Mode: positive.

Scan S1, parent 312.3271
88.0763 4 C4H10NO+
102.0924 4 C5H12NO+
158.1526 3
242.2485 37 C15H32NO+
243.2523 6
312.3276 100 C20H42NO+ precursor
Assignment: [M+H]+ of C20H41NO; a weak lead is amylamine-C15:0, CCCCCCCCCCCCCCC(=O)NCCCCC or something close to it. Class: Fatty Acyls. Retention time: 553 s.
Chance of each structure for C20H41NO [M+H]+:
- 0.51 amylamine-C15:0, CCCCCCCCCCCCCCC(=O)NCCCCC
- 0.05 CCCCCCCCCCCCCCC(=O)NCCC(C)C (in silico)
- 0.44 none of these

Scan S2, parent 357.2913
101.0419 10
115.0575 9
133.0685 7
143.0728 6
144.0815 100 C10H10N+
145.0760 5 C9H9N2+
355.2823 34
Assignment: [M+H]+ of C23H36N2O; a weak lead is tryptamine-C13:0, CCCCCCCCCCCCC(=O)NCCc1c[nH]c2ccccc12 or something close to it. Retention time: 496 s.
Chance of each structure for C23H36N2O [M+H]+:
- 0.54 tryptamine-C13:0, CCCCCCCCCCCCC(=O)NCCc1c[nH]c2ccccc12
- 0.46 none of these

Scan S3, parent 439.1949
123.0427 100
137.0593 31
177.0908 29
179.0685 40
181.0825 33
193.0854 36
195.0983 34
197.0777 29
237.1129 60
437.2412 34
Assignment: No formula scored well. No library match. Retention time: 609 s.

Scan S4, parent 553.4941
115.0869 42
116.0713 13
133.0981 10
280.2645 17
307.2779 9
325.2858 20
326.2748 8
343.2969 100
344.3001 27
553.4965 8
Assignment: Small ions: 133.0981 C5H13N2O2+, 116.0713 C5H10NO2+, 115.0869 C5H11N2O+. Ranked ion formulas (unconfirmed): C33H65N2O4+ 0.15. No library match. Retention time: 583 s.

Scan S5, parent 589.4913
333.2883 15 C19H38N2NaO+
334.2756 8 C21H36NO2+
335.2755 2
379.2945 9 C20H40N2NaO3+
380.2976 2
571.4811 1
589.4918 100 C34H66N2NaO4+ precursor
Assignment: [M+Na]+ of C34H66N2O4; a weak lead is 2,6-bis(tetradecanoylamino)hexanoic acid, CCCCCCCCCCCCCC(=O)NCCCCC(NC(=O)CCCCCCCCCCCCC)C(=O)O or something close to it. This ion alone may not settle the call. Retention time: 592 s.

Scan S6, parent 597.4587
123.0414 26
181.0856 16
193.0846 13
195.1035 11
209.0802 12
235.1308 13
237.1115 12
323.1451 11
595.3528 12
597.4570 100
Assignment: No formula scored well. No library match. Retention time: 587 s.

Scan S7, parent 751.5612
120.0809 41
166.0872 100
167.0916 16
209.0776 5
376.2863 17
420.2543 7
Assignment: Small ions: 166.0872 C9H12NO2+, 120.0809 C8H10N+. No formula scored well. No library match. Retention time: 492 s.

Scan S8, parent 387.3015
130.0654 22 C9H8N+
132.0465 11
132.0799 21
142.0655 8 C10H8N+
159.0922 76 C10H11N2+
160.0768 100 C10H10NO+
161.0808 11
177.1059 21
369.2911 8 C24H37N2O+
385.2931 12
Assignment: Likely formula C24H38N2O2 ([M+H]+, ion C24H39N2O2+). A better scan would help confirm this. Retention time: 498 s.

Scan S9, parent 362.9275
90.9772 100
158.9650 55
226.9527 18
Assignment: Likely inorganic or metal-containing ion. Retention time: 740 s.

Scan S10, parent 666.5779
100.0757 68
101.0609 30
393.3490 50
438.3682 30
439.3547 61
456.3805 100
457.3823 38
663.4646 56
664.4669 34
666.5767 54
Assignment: Small ions: 100.0757 C5H10NO+. No formula scored well. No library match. Retention time: 570 s.

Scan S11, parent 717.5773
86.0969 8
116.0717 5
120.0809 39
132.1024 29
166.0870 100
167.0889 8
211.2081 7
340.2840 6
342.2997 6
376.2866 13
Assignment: Small ions: 132.1024 C6H14NO2+, 120.0809 C8H10N+, 86.0969 C5H12N+. No formula scored well. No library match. Retention time: 491 s.

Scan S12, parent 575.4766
319.2732 11 C18H36N2NaO+
320.2588 7 C20H34NO2+
321.2603 1
347.2689 1 C19H36N2NaO2+
348.2523 1 C19H35NNaO3+
365.2784 13 C19H38N2NaO3+
366.2819 3
557.4696 1 C33H62N2NaO3+
573.4736 1
575.4765 100
Assignment: Ion formula probably C33H64N2NaO4+. This ion alone may not settle the call. Retention time: 585 s.

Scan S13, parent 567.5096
84.0815 56 C5H10N+
85.0854 4
129.1027 19 C6H13N2O+
130.0869 14 C6H12NO2+
147.1134 13 C6H15N2O2+
294.2794 43
295.2846 11
357.3124 100 C20H41N2O3+
358.3138 22
567.5112 11 C34H67N2O4+ precursor
Assignment: [M+H]+ of C34H66N2O4; probably 2,6-bis(tetradecanoylamino)hexanoic acid, CCCCCCCCCCCCCC(=O)NCCCCC(NC(=O)CCCCCCCCCCCCC)C(=O)O or a near isomer. Retention time: 590 s.
Chance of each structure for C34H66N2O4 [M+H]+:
- 0.73 2,6-bis(tetradecanoylamino)hexanoic acid, CCCCCCCCCCCCCC(=O)NCCCCC(NC(=O)CCCCCCCCCCCCC)C(=O)O
- 0.27 none of these

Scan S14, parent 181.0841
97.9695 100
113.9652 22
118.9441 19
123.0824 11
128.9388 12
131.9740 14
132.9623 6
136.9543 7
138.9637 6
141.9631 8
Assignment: Likely inorganic or metal-containing ion. Retention time: 763 s.

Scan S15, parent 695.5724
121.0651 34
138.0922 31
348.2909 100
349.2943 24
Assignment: Possibly a dimer of the ion at 348.2909. Small ions: 138.0922 C8H12NO+, 121.0651 C8H9O+. No formula scored well. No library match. Retention time: 480 s.

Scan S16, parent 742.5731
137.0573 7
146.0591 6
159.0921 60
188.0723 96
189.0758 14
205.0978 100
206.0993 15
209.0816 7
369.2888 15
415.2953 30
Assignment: Small ions: 159.0921 C10H11N2+. No formula scored well. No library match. Retention time: 479 s.

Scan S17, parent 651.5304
116.0713 79 C5H10NO2+
117.0743 6
280.2651 4 C18H34NO+
326.2698 100 C19H36NO3+
327.2739 20
Assignment: Ion formula probably C38H71N2O6+. A better scan would help confirm this. Retention time: 473 s.

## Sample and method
MS platform: maXis
Material: synthetic N-acyl amide mixture from C14:0 fatty acid
Run type: standard
Method: LC-MS/MS positive mode, maXis Q-ToF
Title: Synthetic mixtures of acyl amides
